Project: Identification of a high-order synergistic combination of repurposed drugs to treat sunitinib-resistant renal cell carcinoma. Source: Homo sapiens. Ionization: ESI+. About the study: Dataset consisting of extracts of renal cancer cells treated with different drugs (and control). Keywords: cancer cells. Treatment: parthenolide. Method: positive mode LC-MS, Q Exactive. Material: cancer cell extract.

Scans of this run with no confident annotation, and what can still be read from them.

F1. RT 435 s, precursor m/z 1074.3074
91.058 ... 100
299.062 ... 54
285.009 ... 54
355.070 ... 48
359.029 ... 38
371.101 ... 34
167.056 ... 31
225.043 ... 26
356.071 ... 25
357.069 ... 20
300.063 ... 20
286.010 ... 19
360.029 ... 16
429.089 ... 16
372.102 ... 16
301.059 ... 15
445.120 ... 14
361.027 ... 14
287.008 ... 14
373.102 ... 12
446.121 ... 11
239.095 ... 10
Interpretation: Likely siloxane background ion. Estimated probability 0.95.

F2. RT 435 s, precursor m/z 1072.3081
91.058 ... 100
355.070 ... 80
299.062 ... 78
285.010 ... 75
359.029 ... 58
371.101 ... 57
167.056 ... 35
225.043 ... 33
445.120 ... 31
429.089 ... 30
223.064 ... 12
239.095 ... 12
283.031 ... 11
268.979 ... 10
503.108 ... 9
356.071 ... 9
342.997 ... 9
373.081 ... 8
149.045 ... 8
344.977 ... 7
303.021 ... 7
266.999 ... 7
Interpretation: Likely siloxane background ion. Estimated probability 0.95.

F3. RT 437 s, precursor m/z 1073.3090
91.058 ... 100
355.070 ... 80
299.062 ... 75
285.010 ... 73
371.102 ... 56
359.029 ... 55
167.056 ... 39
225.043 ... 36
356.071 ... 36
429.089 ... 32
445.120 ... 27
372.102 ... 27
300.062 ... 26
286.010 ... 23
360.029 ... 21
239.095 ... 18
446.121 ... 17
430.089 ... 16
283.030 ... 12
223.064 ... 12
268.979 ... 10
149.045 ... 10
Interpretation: Likely siloxane background ion. Estimated probability 0.95.

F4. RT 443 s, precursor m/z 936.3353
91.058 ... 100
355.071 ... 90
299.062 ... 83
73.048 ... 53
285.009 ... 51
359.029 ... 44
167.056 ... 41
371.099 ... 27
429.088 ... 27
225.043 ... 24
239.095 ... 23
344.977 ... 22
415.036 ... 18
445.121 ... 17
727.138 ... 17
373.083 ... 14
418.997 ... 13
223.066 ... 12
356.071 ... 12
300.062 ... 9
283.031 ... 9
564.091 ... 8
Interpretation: Likely siloxane background ion. Estimated probability 0.95.

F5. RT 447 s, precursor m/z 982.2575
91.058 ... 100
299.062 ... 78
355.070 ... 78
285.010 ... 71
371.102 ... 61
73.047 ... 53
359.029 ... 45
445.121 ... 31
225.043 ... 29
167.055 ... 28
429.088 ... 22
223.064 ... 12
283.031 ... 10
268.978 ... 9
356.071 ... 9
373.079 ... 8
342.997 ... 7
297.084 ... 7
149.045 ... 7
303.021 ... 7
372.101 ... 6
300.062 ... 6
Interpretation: Likely siloxane background ion. Estimated probability 0.95.

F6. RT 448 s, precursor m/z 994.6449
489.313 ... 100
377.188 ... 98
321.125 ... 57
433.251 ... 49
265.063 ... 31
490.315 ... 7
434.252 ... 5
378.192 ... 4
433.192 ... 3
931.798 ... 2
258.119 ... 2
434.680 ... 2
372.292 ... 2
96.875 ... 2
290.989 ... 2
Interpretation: Tentatively bis(2,4-ditert-butylphenyl) methyl phosphate, COP(=O)(Oc1ccc(C(C)(C)C)cc1C(C)(C)C)Oc1ccc(C(C)(C)C)cc1C(C)(C)C (C29H45O4P, [2M+NH4]+). This ion alone may not settle the call. Estimated probability 0.58.

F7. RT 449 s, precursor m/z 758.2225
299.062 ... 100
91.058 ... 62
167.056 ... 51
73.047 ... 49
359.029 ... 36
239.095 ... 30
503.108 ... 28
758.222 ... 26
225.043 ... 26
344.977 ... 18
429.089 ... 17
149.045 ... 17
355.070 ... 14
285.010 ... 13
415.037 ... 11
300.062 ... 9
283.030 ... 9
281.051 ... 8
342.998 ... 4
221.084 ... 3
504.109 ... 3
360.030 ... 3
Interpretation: Likely siloxane background ion. Estimated probability 0.95.

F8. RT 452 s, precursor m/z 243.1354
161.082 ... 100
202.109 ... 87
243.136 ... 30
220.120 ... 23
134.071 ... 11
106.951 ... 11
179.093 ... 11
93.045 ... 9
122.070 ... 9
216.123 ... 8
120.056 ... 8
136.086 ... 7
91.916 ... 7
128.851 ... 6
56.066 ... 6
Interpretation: No confident match or formula.

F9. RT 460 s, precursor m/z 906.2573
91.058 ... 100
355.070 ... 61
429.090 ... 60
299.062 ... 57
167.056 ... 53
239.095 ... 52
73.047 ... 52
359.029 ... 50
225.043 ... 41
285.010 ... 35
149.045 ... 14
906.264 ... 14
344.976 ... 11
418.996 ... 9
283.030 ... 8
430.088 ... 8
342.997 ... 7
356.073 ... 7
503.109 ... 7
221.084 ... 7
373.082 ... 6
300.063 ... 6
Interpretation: Likely siloxane background ion. Estimated probability 0.95.

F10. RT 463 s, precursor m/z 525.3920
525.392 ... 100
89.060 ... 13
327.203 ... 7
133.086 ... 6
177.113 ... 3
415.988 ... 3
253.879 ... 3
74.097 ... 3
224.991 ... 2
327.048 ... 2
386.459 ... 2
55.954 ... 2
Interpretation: Composition C32H54NaO4+; not identified further. This ion alone may not settle the call.

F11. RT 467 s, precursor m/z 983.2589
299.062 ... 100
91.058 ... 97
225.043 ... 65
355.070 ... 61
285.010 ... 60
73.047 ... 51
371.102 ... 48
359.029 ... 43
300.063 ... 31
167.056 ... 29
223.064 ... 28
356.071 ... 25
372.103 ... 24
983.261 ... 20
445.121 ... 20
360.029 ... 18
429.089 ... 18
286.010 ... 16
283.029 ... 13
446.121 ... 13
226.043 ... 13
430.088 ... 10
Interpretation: Likely siloxane background ion. Estimated probability 0.95.

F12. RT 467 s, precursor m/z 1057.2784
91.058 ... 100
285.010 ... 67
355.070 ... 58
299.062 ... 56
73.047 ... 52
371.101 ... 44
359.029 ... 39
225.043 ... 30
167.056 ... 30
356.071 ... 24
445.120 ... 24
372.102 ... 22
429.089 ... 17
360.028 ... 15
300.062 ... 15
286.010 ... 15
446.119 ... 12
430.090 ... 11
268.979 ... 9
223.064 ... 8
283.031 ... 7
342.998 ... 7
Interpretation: Likely siloxane background ion. Estimated probability 0.95.

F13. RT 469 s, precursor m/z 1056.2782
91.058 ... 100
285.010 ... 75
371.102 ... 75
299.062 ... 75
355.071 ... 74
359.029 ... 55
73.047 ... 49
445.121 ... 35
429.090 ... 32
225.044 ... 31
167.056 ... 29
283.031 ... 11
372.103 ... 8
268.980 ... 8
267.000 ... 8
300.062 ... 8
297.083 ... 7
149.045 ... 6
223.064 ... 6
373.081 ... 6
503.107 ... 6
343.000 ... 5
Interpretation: Likely siloxane background ion. Estimated probability 0.95.

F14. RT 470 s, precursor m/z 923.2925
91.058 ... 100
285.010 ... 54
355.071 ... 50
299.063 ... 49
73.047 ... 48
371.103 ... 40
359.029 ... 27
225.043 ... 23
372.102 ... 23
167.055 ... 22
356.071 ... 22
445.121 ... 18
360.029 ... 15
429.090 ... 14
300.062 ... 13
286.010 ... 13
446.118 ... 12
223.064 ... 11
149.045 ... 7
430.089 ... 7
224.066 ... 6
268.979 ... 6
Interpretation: Likely siloxane background ion. Estimated probability 0.95.

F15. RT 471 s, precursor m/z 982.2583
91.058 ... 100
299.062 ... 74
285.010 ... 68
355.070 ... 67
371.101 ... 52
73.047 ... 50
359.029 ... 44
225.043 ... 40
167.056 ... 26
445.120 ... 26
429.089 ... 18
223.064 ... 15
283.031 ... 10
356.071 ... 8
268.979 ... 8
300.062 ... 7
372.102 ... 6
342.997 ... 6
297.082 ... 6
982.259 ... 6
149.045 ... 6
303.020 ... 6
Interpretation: Likely siloxane background ion. Estimated probability 0.95.

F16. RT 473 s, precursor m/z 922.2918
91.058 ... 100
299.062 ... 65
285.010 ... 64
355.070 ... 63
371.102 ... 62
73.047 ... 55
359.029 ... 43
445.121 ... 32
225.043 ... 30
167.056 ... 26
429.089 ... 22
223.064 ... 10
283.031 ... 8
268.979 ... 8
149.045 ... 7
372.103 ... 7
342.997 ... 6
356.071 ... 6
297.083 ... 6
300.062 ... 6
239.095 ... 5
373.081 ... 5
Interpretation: Likely siloxane background ion. Estimated probability 0.95.

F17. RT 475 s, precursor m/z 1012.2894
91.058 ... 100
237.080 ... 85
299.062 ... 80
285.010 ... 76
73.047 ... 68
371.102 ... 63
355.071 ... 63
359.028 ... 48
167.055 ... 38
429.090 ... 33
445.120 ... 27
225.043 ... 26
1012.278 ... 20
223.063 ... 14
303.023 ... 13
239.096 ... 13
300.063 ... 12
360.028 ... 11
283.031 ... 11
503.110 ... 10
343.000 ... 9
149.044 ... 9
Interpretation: Likely siloxane background ion. Estimated probability 0.95.

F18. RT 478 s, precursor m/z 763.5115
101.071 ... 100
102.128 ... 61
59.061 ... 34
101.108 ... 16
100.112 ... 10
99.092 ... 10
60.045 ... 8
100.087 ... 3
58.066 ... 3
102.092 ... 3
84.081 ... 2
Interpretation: Unknown.

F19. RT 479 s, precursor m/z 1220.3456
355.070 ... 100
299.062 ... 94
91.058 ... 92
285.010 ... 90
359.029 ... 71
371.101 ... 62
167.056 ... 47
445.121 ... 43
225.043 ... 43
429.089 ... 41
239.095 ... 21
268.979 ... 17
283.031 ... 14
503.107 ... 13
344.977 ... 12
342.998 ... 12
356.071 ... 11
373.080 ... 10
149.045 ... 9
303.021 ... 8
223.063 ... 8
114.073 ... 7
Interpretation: Likely siloxane background ion. Estimated probability 0.95.

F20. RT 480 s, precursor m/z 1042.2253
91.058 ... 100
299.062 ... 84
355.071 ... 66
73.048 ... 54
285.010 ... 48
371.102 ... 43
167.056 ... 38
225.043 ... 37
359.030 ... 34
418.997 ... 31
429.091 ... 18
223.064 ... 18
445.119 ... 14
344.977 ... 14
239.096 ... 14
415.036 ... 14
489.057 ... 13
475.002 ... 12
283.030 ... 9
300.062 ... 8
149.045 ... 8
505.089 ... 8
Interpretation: Likely siloxane background ion. Estimated probability 0.95.

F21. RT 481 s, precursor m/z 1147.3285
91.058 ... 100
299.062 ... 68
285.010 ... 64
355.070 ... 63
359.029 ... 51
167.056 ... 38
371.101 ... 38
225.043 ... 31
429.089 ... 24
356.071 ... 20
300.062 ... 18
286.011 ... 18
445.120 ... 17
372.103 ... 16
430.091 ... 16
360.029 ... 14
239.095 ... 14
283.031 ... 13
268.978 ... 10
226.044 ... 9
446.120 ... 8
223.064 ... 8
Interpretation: Likely siloxane background ion. Estimated probability 0.95.

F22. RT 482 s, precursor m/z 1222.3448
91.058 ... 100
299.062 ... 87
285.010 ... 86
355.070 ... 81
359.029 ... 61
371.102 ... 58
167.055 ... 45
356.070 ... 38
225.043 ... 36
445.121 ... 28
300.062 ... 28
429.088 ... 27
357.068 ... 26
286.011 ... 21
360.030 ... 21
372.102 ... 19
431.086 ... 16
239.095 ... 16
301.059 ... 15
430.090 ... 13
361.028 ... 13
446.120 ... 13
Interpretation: Likely siloxane background ion. Estimated probability 0.95.
